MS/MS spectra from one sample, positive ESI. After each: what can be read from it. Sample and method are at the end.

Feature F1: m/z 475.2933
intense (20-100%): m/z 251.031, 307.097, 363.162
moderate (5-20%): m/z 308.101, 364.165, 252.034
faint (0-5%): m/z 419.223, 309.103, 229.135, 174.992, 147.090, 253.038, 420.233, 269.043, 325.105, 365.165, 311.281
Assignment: Tentative composition C26H35N8O+. This ion alone may not settle the call. Much of the strong signal is not assigned to this ion. Elutes at 341 s.

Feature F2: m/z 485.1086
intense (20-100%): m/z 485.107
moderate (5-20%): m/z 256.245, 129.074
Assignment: Likely siloxane background ion. This scan alone may not settle the call. Confidence 0.93. Elutes at 348 s.

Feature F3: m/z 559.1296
intense (20-100%): m/z 559.129 [C26H25ClN6NaO3S+ precursor]
moderate (5-20%): m/z 263.122, 360.182 [C21H22N5O+ loss of C5H3ClNNaO2S]
faint (0-5%): m/z 357.063, 195.094 [C12H16Cl+], 264.126, 227.024, 223.047, 286.994 [C10H5ClN4NaO3+], 225.028, 301.050, 171.124 [C7H15N4O+], 355.059, 285.996, 246.101, 299.046, 281.038, 356.059, 158.073, 283.034, 226.024, 306.133, 358.068, 361.192 [C23H25N2O2+ loss of C3ClN4NaOS]
Assignment: Tentative composition C26H25ClN6NaO3S+. This scan alone may not settle the call. Confidence 0.69. Elutes at 374 s.
Chance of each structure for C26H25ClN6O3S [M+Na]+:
0.08 N#CCCN(C1CCCC1)S(=O)(=O)c1ccc(Nc2ncc3c(n2)-c2ccc(Cl)cc2NC(=O)C3)cc1
0.03 [C-]#[N+]CCN(C1CCCC1)S(=O)(=O)c1ccc(Nc2ncc3c(n2)-c2ccc(Cl)cc2NC(=O)C3)cc1
0.89 other

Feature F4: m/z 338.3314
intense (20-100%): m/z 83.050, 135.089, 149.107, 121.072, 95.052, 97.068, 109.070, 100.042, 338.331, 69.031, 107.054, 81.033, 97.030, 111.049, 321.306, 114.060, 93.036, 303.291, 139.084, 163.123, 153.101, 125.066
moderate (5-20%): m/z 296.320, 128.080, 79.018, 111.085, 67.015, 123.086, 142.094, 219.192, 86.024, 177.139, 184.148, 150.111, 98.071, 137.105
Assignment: Mass differences fit C2H2O to 296.320. Low-mass fragments fit 83.050 C5H7O+, 81.033 C5H5O+, 79.018 C5H3O+. Elutes at 406 s.

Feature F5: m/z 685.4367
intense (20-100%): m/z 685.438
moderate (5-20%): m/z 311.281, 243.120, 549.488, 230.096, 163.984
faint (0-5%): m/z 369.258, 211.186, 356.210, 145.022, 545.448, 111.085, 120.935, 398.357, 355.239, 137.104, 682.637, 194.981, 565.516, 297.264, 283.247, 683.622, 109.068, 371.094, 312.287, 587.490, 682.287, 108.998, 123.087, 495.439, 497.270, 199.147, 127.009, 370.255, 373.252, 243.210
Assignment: The ion is C42H63NaO4P+. This ion alone may not settle the call. Elutes at 418 s.

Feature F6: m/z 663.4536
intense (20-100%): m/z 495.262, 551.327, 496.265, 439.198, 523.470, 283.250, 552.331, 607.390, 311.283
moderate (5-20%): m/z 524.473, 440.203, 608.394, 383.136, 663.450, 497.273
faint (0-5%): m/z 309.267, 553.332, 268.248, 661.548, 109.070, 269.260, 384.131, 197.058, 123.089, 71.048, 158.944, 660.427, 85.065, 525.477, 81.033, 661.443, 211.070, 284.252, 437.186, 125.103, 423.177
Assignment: Tentative composition C42H64O4P+. This scan alone may not settle the call. Elutes at 425 s.

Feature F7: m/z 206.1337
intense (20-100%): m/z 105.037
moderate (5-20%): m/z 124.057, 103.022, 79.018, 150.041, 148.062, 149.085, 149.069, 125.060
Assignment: Unknown. Elutes at 431 s.

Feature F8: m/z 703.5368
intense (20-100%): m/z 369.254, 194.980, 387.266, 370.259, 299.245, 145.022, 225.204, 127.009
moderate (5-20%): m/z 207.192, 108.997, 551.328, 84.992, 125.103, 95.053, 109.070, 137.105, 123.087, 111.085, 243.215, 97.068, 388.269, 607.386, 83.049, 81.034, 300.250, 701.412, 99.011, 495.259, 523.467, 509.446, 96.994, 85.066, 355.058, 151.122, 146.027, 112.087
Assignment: Low-mass fragments fit 83.049 C5H7O+, 81.034 C5H5O+. Elutes at 431 s.

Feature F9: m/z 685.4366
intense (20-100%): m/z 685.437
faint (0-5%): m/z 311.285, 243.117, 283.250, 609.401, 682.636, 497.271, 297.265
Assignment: Tentative composition C37H67O7P2+. This scan alone may not settle the call. Elutes at 440 s.

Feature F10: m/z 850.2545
intense (20-100%): m/z 355.060, 356.061, 359.019, 299.047, 371.094, 429.083 [C24H15NO7+•], 223.045 [C7H11O8+], 284.996 [C6H7NO12+•]
moderate (5-20%): m/z 357.057, 360.020, 372.095, 445.112 [C22H21O10+], 300.049, 430.080, 281.036 [C5H13O13+], 373.090, 266.983 [C3H7O14+], 361.016, 297.069, 341.006, 225.027, 239.074, 149.018, 167.031, 342.008, 358.061, 446.114
faint (0-5%): m/z 285.998, 415.031, 301.051, 224.050, 431.083, 221.067, 286.995, 447.113, 282.038
Assignment: Tentative composition C42H44NO18+. This ion alone may not settle the call. Confidence 0.77. Elutes at 457 s.

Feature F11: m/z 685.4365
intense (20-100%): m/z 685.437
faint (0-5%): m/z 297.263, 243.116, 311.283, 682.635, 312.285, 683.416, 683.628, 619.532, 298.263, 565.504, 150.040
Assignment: The ion is C42H63NaO4P+. This ion alone may not settle the call. Elutes at 494 s.

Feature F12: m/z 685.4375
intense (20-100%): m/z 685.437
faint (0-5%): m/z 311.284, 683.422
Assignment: [M+Na]+ of C42H63O4P; best candidate, uncertain: Tris(2,4-di-tert-butylphenyl)phosphate, CC(C)(C)c1ccc(OP(=O)(Oc2ccc(C(C)(C)C)cc2C(C)(C)C)Oc2ccc(C(C)(C)C)cc2C(C)(C)C)c(C(C)(C)C)c1. Class: Organic phosphoric acids and derivatives. This ion alone may not settle the call. Confidence 0.61. Elutes at 496 s.

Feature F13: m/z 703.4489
intense (20-100%): m/z 607.392 [C38H56O4P+ loss of C4H9NaO], 551.327, 495.263 [C28H41NaO4P+], 663.453, 701.412
moderate (5-20%): m/z 439.197, 496.269, 194.982 [C6H5NaO4P+], 608.396, 664.476
faint (0-5%): m/z 703.442 [C42H65NaO5P+ precursor], 552.334, 563.464, 509.457, 564.468
Assignment: Tentative composition C42H65NaO5P+. Confidence 0.87. Elutes at 507 s.

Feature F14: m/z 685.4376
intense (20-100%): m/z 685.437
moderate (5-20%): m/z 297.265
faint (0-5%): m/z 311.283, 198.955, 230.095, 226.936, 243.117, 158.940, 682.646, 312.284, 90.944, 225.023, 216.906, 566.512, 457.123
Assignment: Tentative composition C42H63NaO4P+. This ion alone may not settle the call. Elutes at 537 s.

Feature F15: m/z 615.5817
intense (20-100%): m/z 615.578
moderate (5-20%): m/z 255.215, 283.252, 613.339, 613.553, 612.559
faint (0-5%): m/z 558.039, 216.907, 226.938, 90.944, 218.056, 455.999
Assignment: Likely inorganic or metal-containing ion. This scan alone may not settle the call. Confidence 0.78. Elutes at 545 s.

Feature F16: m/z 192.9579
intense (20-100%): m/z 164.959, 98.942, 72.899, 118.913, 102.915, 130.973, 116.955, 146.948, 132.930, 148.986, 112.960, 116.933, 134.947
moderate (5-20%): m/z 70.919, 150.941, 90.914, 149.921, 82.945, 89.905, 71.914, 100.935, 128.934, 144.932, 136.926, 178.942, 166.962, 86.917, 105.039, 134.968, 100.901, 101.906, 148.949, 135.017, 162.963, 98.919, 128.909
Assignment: Likely inorganic or metal-containing ion. Confidence 0.80. Elutes at 570 s.

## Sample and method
Study organism: Skin microbe isolates
Mass spectrometer: impact HD
Sample metadata: setting: human skin isolate; medium: TSB; extract: SPE HLB, 100% MeOH elution; material: culture extract of skin isolate
Project: Human Skin Microbiome Isolates
